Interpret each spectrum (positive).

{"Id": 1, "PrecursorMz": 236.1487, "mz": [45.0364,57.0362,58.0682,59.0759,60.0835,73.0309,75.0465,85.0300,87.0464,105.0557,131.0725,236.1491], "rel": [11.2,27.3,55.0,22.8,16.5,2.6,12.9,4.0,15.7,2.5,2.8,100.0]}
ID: The ion is C10H22NO5+. Another ion of the same compound would help confirm this. Some main peaks are unassigned, so the spectrum may be mixed. RT = 5.1 min

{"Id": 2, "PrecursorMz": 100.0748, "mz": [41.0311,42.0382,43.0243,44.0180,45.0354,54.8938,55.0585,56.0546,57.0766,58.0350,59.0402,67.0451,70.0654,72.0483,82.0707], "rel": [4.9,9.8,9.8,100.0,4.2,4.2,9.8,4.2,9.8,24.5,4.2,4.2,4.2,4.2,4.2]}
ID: The ion is C5H10NO+. A better scan would help confirm this. Some main peaks are unassigned, so the spectrum may be mixed. RT = 5.1 min

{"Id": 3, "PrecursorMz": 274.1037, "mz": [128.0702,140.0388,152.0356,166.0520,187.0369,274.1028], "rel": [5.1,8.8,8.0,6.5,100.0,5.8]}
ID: [M+K]+ of C10H21NO5, probably C[N+](C)(C)C(CCOCC(O)CO)C(=O)[O-]. Another ion of the same compound would help confirm this. Confidence 0.71. RT = 5.1 min.
Peaks:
  187.0369 C6H12KO4+ loss of C4H9NO
  128.0702 C6H10NO2+

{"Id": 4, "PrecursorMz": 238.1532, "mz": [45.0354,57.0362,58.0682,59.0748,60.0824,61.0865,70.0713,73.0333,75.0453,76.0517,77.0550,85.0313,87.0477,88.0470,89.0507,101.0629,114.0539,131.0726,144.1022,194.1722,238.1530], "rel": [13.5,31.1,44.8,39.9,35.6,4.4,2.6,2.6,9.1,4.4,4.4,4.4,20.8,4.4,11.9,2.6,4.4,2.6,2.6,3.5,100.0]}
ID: Fragments with one fitting formula: 75.0453 C3H7O2+, 60.0824 C3H10N+. No formula scored well. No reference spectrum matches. RT = 5.1 min

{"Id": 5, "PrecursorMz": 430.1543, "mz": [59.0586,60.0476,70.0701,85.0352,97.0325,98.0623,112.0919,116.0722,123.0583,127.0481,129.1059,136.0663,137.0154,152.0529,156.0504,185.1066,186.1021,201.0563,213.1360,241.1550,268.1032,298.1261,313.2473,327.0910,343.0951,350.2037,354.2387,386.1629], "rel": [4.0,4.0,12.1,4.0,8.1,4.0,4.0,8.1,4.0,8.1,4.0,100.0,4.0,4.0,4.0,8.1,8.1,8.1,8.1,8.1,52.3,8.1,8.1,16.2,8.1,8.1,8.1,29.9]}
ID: Losses from the precursor: C6H10O5 to 268.1032. Fragments with one fitting formula: 116.0722 C5H10NO2+. No formula scored well. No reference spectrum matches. RT = 5.1 min

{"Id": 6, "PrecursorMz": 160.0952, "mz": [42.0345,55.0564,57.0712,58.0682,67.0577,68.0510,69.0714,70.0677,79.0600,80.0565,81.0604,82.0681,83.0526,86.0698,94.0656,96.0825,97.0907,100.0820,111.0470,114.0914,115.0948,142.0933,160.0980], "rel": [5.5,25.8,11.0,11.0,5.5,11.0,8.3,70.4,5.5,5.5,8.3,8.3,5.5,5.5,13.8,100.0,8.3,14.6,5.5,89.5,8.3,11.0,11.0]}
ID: Tentative composition C7H14NO3+. Class: Carboxylic acids and derivatives. Confidence 0.61. RT = 5.1 min.
Peaks:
  160.0980 C7H14NO3+ (precursor)
  114.0914 C6H12NO+ loss of CH2O2
  96.0825 C6H10N+ loss of CH2O2 + H2O
  94.0656 C6H8N+ loss of CH6O3
  69.0714 C5H9+ loss of C2H5NO3
  68.0510 C4H6N+ loss of C3H8O3
  57.0712 C4H9+
  42.0345 C2H4N+

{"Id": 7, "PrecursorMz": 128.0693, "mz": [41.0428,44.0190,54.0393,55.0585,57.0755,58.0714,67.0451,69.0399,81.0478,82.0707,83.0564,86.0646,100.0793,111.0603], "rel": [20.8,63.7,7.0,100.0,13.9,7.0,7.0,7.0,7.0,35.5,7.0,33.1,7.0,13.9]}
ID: Tentative composition C6H10NO2+. Some main peaks are unassigned, so the spectrum may be mixed. RT = 5.1 min

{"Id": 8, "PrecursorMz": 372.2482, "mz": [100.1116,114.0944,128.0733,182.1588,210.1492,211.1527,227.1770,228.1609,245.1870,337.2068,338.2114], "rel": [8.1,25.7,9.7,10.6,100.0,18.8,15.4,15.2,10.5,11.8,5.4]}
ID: Tentative composition C18H34N3O5+. Confidence 0.65. RT = 5.1 min.
Peaks:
  245.1870 C12H25N2O3+
  228.1609 C12H22NO3+
  227.1770 C12H23N2O2+
  210.1492 C12H20NO2+
  100.1116 C6H14N+

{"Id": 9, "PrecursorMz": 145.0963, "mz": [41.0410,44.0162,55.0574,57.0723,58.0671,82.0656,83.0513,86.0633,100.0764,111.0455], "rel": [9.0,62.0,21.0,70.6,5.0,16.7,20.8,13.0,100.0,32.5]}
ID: [M+H]+ of C6H12N2O2; a weak lead is Adipamide, NC(=O)CCCCC(N)=O or something close to it. Some main peaks are unassigned, so the spectrum may be mixed. RT = 5.1 min

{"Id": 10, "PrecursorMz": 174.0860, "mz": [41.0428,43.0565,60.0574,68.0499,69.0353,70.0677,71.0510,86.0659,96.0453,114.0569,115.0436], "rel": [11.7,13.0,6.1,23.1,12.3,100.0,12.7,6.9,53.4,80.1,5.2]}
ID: Likely formula C6H11N3O3 ([M+H]+, ion C6H12N3O3+). Confidence 0.85. RT = 5.1 min.
Peaks:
  114.0569 C5H8NO2+ loss of CH4N2O
  96.0453 C5H6NO+ loss of CH6N2O2
  71.0510 C4H7O+
  69.0353 C4H5O+
  68.0499 C4H6N+
Structure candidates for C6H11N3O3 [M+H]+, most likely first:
  2-oxoarginine, N=C(N)NCCCC(=O)C(=O)O: 44%
  5-(hydrazinylmethylideneamino)-2-oxopentanoic acid, NN=CNCCCC(=O)C(=O)O: 4%
  other: 52%

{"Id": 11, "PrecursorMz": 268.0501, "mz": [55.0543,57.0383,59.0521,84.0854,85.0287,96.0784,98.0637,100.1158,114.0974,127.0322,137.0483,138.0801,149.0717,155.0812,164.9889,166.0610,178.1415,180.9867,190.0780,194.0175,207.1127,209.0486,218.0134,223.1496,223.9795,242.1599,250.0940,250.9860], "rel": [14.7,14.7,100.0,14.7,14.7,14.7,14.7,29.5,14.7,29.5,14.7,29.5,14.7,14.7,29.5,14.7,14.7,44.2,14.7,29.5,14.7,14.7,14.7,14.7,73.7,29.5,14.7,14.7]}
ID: Losses from the precursor: C2H8NO4P to 127.0322. Fragments with one fitting formula: 55.0543 C4H7+. No formula scored well. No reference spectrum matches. RT = 5.1 min

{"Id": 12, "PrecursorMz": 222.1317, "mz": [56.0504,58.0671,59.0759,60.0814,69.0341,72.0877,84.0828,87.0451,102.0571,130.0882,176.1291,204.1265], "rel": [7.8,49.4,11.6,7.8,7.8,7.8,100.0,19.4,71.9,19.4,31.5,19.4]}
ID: Likely formula C9H19NO5 ([M+H]+, ion C9H20NO5+). Confidence 0.74. RT = 5.2 min.
Peaks:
  204.1265 C9H18NO4+ loss of H2O
  176.1291 C8H18NO3+ loss of CH2O2
  130.0882 C6H12NO2+ loss of C3H8O3
  102.0571 C4H8NO2+
  87.0451 C4H7O2+
  84.0828 C5H10N+
  69.0341 C4H5O+
  60.0814 C3H10N+
  58.0671 C3H8N+
  56.0504 C3H6N+

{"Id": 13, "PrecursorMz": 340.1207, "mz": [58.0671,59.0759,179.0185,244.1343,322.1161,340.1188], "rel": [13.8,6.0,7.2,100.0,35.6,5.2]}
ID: Fragments with one fitting formula: 58.0671 C3H8N+. Candidate ion formulas, none certain: C16H22NO5S+ (score 0.42, explains 67%). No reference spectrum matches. RT = 5.2 min

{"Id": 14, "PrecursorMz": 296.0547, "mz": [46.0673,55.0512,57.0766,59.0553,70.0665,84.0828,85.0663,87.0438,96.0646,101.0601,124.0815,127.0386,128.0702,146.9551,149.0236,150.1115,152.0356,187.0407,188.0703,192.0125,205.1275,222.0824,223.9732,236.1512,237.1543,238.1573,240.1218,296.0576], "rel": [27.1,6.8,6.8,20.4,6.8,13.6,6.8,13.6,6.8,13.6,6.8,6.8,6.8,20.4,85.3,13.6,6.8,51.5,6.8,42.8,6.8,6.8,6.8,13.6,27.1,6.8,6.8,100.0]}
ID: Tentative composition C8H19KNO6S+. Another ion of the same compound would help confirm this. RT = 5.1 min

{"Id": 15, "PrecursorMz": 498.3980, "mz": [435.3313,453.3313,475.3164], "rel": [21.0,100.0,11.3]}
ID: Tentative composition C25H56NO8+. This spectrum alone may not be enough to confirm it. RT = 5.1 min

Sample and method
Organism or sample type: Haliotis discus hannai
Acquired on: ABI Sciex 5600 TripleTOF
Study design: Juvenile Pacific abalone were acclimated at 10 °C or 30 °C for 62 days, then exposed to acute 31 °C heat stress. Hepatopancreas metabolomes were compared before and after heat exposure to study metabolic adaptation to heat.
Run details: treatment: 31 °C acute heat for 3 hours; method: positive ion mode, HILIC; acclimation: 30 °C for 62 days; material: hepatopancreas; chromatography: HILIC; Acquity UPLC BEH Amide (100 x 2.1mm, 1.7µm)
Title: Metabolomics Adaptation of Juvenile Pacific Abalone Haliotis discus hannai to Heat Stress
